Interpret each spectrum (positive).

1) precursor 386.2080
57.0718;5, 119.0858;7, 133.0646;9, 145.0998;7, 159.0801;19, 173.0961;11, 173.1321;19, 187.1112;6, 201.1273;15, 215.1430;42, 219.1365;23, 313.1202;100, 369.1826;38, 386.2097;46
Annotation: Neutral losses: NH3 to 369.1826. Tentative formulas, best first: C21H28N3O4+ (81% of fragment height); C16H33N3NaO4S+ (85% of fragment height). Top candidate: [M+H]+ of C21H27N3O4. If C21H28N3O4+: assigned ions: 369.1826 C21H25N2O4+, 313.1202 C17H17N2O4+, 215.1430 C15H19O+, 201.1273 C14H17O+, 187.1112 C13H15O+, 173.1321 C13H17+, 173.0961 C12H13O+, 159.0801 C11H11O+, 133.0646 C9H9O+, 119.0858 C9H11+. Retention 1.1 min.

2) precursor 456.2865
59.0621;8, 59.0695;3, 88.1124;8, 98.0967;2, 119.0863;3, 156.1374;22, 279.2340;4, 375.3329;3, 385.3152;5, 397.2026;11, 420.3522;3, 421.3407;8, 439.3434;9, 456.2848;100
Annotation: Low-mass fragments fit 119.0863 C9H11+, 98.0967 C6H12N+, 88.1124 C5H14N+. Retention 1.1 min.

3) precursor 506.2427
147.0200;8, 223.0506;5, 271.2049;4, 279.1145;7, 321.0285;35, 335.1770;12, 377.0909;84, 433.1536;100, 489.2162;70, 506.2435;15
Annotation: Ion C23H42NO7P2+, likely [M+NH4]+ of C23H38O7P2; structure open. (p = 0.81). Retention 2.1 min.
Peak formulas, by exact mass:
147.0200: C5H8O3P+
271.2049: C19H27O+
279.1145: C15H20O3P+
321.0285: C11H15O7P2+
335.1770: C19H28O3P+
377.0909: C15H23O7P2+
433.1536: C19H31O7P2+ (C4H11N lost)
489.2162: C23H39O7P2+ (NH3 lost)
506.2435: C23H42NO7P2+ precursor
Candidates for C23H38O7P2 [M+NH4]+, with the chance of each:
CC(C)(C)c1cc(C(C)(C)C)c(OP2OCC3(CO2)COP(=O)(O)OC3)c(C(C)(C)C)c1 (in silico), p=18%
other, p=82%

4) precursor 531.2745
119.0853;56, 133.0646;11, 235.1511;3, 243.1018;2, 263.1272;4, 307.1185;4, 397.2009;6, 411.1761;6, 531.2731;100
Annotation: Ion formula probably C33H39O6+. This ion alone may not settle the call. (p = 0.88). Retention 2.1 min.
Peak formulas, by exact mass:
119.0853: C9H11+
133.0646: C9H9O+
243.1018: C15H15O3+
263.1272: C15H19O4+
307.1185: C16H19O6+
397.2009: C24H29O5+
531.2731: C33H39O6+ precursor

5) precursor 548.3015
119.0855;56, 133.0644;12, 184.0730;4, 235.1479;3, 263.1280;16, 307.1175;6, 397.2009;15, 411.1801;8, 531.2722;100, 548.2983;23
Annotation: Ion C33H42NO6+, likely [M+NH4]+ of C33H38O6; structure open. (p = 0.90). Retention 2.1 min.
Peak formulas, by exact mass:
119.0855: C9H11+
133.0644: C9H9O+
263.1280: C15H19O4+
307.1175: C16H19O6+
397.2009: C24H29O5+
411.1801: C24H27O6+
531.2722: C33H39O6+ (NH3 lost)
548.2983: C33H42NO6+ precursor

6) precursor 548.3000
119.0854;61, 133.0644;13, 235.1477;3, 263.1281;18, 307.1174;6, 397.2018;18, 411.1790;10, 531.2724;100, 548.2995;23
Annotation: Ion C33H42NO6+, likely [M+NH4]+ of C33H38O6; structure open. (p = 0.90). Retention 2.2 min.
Peak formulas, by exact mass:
119.0854: C9H11+
133.0644: C9H9O+
263.1281: C15H19O4+
307.1174: C16H19O6+
397.2018: C24H29O5+
411.1790: C24H27O6+
531.2724: C33H39O6+ (NH3 lost)
548.2995: C33H42NO6+ precursor

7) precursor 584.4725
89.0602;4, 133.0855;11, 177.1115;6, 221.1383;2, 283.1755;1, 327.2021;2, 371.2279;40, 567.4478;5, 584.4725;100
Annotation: [M+NH4]+ of C30H62O9; a weak lead is CCCCCCCCCCCCCCOCCOCCOCCOCCOCCOCCOCCOCCO or something close to it. Class: Organooxygen compounds. (p = 0.51). Retention 2.3 min.
Peak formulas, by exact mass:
89.0602: C4H9O2+
133.0855: C6H13O3+
177.1115: C8H17O4+
327.2021: C14H31O8+
371.2279: C16H35O9+
567.4478: C30H63O9+ (NH3 lost)
584.4725: C30H66NO9+ precursor
Candidates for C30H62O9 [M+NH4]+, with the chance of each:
CCCCCCCCCCCCCCOCCOCCOCCOCCOCCOCCOCCOCCO, p=39%
CCCCCCCCCCCCC(C)OCCOCCOCCOCCOCCOCCOCCOCCO (in silico), p=5%
other, p=56%

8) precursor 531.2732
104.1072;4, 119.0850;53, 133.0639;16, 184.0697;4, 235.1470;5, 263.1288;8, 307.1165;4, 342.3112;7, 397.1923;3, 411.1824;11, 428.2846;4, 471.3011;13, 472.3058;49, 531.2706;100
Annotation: Low-mass fragments fit 119.0850 C9H11+, 104.1072 C5H14NO+. Retention 2.4 min.

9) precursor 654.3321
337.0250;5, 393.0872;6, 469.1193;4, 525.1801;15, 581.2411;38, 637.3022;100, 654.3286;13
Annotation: Tentatively CC(C)(C)c1ccc(OP2(=O)OCC3(CO2)COP(=O)(Oc2ccc(C(C)(C)C)cc2C(C)(C)C)OC3)c(C(C)(C)C)c1 (C33H50O8P2, [M+NH4]+). (p = 0.63). Retention 2.7 min.
Peak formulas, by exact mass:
393.0872: C15H23O8P2+
525.1801: C25H35O8P2+
581.2411: C29H43O8P2+ (C4H11N lost)
637.3022: C33H51O8P2+ (NH3 lost)
654.3286: C33H54NO8P2+ precursor
Candidates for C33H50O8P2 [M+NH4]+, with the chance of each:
CC(C)(C)c1ccc(OP2(=O)OCC3(CO2)COP(=O)(Oc2ccc(C(C)(C)C)cc2C(C)(C)C)OC3)c(C(C)(C)C)c1, p=63%
other, p=37%

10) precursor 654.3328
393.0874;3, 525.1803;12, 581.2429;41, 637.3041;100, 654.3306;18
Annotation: Tentatively CC(C)(C)c1ccc(OP2(=O)OCC3(CO2)COP(=O)(Oc2ccc(C(C)(C)C)cc2C(C)(C)C)OC3)c(C(C)(C)C)c1 (C33H50O8P2, [M+NH4]+). (p = 0.63). Retention 2.9 min.
Peak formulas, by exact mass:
525.1803: C25H35O8P2+
581.2429: C29H43O8P2+ (C4H11N lost)
637.3041: C33H51O8P2+ (NH3 lost)
654.3306: C33H54NO8P2+ precursor
Candidates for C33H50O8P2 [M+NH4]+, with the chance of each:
CC(C)(C)c1ccc(OP2(=O)OCC3(CO2)COP(=O)(Oc2ccc(C(C)(C)C)cc2C(C)(C)C)OC3)c(C(C)(C)C)c1, p=63%
other, p=37%

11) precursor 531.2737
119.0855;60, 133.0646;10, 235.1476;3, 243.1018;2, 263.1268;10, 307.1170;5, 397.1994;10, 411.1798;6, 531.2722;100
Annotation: Ion formula probably C33H39O6+. This ion alone may not settle the call. (p = 0.86). Retention 3.0 min.
Peak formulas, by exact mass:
119.0855: C9H11+
133.0646: C9H9O+
235.1476: C18H19+
263.1268: C15H19O4+
307.1170: C16H19O6+
397.1994: C24H29O5+
411.1798: C24H27O6+
531.2722: C33H39O6+ precursor

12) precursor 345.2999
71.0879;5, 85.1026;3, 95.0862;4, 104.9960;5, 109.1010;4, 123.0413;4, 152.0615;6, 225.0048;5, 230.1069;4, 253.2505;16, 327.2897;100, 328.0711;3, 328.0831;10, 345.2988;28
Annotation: Neutral losses: H2O to 327.2897. Tentative formulas, best first: C20H41O4+ (38% of fragment height). Top candidate: [M+H]+ of C20H40O4. If C20H41O4+: main product ions: 327.2897 C20H39O3+, 109.1010 C8H13+, 95.0862 C7H11+. Retention 3.3 min.

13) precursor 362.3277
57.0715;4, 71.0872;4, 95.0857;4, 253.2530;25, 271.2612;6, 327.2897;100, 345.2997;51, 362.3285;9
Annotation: Probably MG 17:0, C20H40O4, as [M+NH4]+. (p = 0.83). Retention 3.4 min.
Peak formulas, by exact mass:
253.2530: C17H33O+
327.2897: C20H39O3+ (H2O + NH3 lost)
345.2997: C20H41O4+ (NH3 lost)
362.3285: C20H44NO4+ precursor

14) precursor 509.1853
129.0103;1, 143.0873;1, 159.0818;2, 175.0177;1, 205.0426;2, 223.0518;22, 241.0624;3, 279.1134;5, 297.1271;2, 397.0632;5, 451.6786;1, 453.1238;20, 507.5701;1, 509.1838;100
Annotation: Likely metal adduct ion. (p = 0.66). Retention 4.7 min.

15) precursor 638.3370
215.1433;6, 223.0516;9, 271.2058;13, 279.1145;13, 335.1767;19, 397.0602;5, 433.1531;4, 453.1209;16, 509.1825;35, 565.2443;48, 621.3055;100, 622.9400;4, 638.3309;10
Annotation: Ion formula probably C33H54NO7P2+. Retention 4.7 min.

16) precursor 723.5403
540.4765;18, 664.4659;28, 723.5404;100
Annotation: Tentatively the lipid SM 34:2;O2 (C39H77N2O6P, [M+Na]+). (p = 0.55). Retention 5.6 min.
Peak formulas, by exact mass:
664.4659: C36H68NNaO6P+ (C3H9N lost)
723.5404: C39H77N2NaO6P+ precursor

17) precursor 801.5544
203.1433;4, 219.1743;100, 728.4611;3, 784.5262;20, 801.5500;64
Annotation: Tentatively Irganox 3114, CC(C)(C)c1cc(Cn2c(=O)n(Cc3cc(C(C)(C)C)c(O)c(C(C)(C)C)c3)c(=O)n(Cc3cc(C(C)(C)C)c(O)c(C(C)(C)C)c3)c2=O)cc(C(C)(C)C)c1O (C48H69N3O6, [M+NH4]+). Class: Benzene and substituted derivatives. (p = 0.65). Retention 5.8 min.
Peak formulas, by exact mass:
219.1743: C15H23O+
784.5262: C48H70N3O6+ (NH3 lost)
801.5500: C48H73N4O6+ precursor
Candidates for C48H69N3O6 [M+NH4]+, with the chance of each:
Irganox 3114, CC(C)(C)c1cc(Cn2c(=O)n(Cc3cc(C(C)(C)C)c(O)c(C(C)(C)C)c3)c(=O)n(Cc3cc(C(C)(C)C)c(O)c(C(C)(C)C)c3)c2=O)cc(C(C)(C)C)c1O, p=65%
other, p=35%

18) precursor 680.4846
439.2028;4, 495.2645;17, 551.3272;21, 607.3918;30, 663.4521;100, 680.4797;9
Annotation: Likely Tris(2,4-di-tert-butylphenyl)phosphate, CC(C)(C)c1ccc(OP(=O)(Oc2ccc(C(C)(C)C)cc2C(C)(C)C)Oc2ccc(C(C)(C)C)cc2C(C)(C)C)c(C(C)(C)C)c1 or a close isomer (C42H63O4P, [M+NH4]+). Class: Organic phosphoric acids and derivatives. (p = 0.78). Retention 7.9 min.
Peak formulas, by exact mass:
439.2028: C26H32O4P+
495.2645: C30H40O4P+
551.3272: C34H48O4P+
607.3918: C38H56O4P+ (C4H11N lost)
663.4521: C42H64O4P+ (NH3 lost)
680.4797: C42H67NO4P+ precursor
Candidates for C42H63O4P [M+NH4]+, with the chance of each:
Tris(2,4-di-tert-butylphenyl)phosphate, CC(C)(C)c1ccc(OP(=O)(Oc2ccc(C(C)(C)C)cc2C(C)(C)C)Oc2ccc(C(C)(C)C)cc2C(C)(C)C)c(C(C)(C)C)c1, p=49%
tris(3,5-ditert-butylphenyl) phosphate, CC(C)(C)c1cc(OP(=O)(Oc2cc(C(C)(C)C)cc(C(C)(C)C)c2)Oc2cc(C(C)(C)C)cc(C(C)(C)C)c2)cc(C(C)(C)C)c1, p=4%
other, p=47%

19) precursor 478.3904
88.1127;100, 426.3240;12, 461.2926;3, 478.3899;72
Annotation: Ion formula probably C29H52NO4+. Class: Steroids and steroid derivatives. (p = 0.85). Retention 8.3 min.
Peak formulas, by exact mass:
88.1127: C5H14N+
478.3899: C29H52NO4+ precursor

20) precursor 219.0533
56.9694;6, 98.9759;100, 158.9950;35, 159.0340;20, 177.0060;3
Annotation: Likely metal adduct ion. (p = 0.60). Retention 8.4 min.

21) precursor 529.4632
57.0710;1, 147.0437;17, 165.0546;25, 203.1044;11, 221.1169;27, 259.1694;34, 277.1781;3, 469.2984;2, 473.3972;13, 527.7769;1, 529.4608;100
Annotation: [M+H]+ of C35H60O3; a weak lead is CCCCCCCCCCCCCCCCCCOC(=O)C=Cc1cc(C(C)(C)C)c(O)c(C(C)(C)C)c1 or something close to it. (p = 0.67). Retention 8.5 min.
Peak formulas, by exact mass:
147.0437: C9H7O2+
165.0546: C9H9O3+
221.1169: C13H17O3+
259.1694: C17H23O2+
473.3972: C31H53O3+ (C4H8 lost)
529.4608: C35H61O3+ precursor
Candidates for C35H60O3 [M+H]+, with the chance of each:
CCCCCCCCCCCCCCCCCCOC(=O)C=Cc1cc(C(C)(C)C)c(O)c(C(C)(C)C)c1, p=67%
other, p=33%

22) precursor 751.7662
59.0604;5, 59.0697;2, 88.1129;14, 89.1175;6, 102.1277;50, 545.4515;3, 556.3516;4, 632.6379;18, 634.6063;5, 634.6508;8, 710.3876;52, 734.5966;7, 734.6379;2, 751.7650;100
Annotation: Low-mass fragments fit 102.1277 C6H16N+, 88.1129 C5H14N+, 59.0604 C2H7N2+. Retention 8.9 min.

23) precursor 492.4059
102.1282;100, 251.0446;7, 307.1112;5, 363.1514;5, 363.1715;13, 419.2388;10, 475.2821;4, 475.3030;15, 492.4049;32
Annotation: Low-mass fragments fit 102.1282 C6H16N+. Tentative formulas, best first: C30H54NO4+ (29% of fragment height). Retention 9.2 min.

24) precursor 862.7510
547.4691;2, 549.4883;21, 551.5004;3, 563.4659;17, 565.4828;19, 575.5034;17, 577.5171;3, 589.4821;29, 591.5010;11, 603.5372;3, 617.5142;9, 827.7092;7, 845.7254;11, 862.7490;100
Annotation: Ion C53H100NO7+, likely [M+NH4]+ of C53H96O7; structure open. Class: Glycerolipids. (p = 0.98). Retention 9.2 min.
Peak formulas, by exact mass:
549.4883: C35H65O4+
551.5004: C35H67O4+
563.4659: C35H63O5+
565.4828: C35H65O5+
575.5034: C37H67O4+
577.5171: C37H69O4+
589.4821: C37H65O5+
591.5010: C37H67O5+
603.5372: C39H71O4+
617.5142: C39H69O5+
827.7092: C53H95O6+ (H2O + NH3 lost)
845.7254: C53H97O7+ (NH3 lost)
862.7490: C53H100NO7+ precursor

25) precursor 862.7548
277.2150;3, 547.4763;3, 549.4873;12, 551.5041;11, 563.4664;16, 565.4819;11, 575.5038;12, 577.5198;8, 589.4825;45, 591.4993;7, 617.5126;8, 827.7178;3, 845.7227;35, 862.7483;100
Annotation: Ion C53H100NO7+, likely [M+NH4]+ of C53H96O7; structure open. Class: Glycerolipids. (p = 0.98). Retention 9.4 min.
Peak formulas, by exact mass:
277.2150: C18H29O2+
549.4873: C35H65O4+
551.5041: C35H67O4+
563.4664: C35H63O5+
565.4819: C35H65O5+
575.5038: C37H67O4+
577.5198: C37H69O4+
589.4825: C37H65O5+
591.4993: C37H67O5+
617.5126: C39H69O5+
827.7178: C53H95O6+ (H2O + NH3 lost)
845.7227: C53H97O7+ (NH3 lost)
862.7483: C53H100NO7+ precursor

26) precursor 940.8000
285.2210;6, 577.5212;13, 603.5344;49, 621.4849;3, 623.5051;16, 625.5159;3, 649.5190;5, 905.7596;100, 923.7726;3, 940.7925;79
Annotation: Ion formula probably C59H106NO7+. Retention 9.4 min.
Peak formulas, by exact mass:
285.2210: C20H29O+
577.5212: C37H69O4+
603.5344: C39H71O4+
623.5051: C41H67O4+
905.7596: C59H101O6+ (H2O + NH3 lost)
940.7925: C59H106NO7+ precursor

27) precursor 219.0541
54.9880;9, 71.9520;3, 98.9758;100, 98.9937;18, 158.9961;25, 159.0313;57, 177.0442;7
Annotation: Likely metal adduct ion. (p = 0.60). Retention 11.1 min.

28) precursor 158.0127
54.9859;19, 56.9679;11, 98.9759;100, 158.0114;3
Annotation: Likely inorganic or metal-containing ion. (p = 0.80). Retention 11.3 min.

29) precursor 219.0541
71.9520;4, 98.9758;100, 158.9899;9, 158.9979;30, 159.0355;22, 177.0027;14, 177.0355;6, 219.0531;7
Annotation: Likely metal adduct ion. (p = 0.60). Retention 11.3 min.

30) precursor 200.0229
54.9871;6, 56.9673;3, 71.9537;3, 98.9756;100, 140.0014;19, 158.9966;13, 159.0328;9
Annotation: Probably not a sample metabolite as such: calcium adduct ion, CaC6H10NO4+. (p = 0.80). Retention 18.0 min.

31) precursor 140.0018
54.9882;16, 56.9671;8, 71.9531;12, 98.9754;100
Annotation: Likely inorganic or metal-containing ion. (p = 0.80). Retention 18.1 min.

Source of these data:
Sample: method: positive mode; run type: pooled QC
Title: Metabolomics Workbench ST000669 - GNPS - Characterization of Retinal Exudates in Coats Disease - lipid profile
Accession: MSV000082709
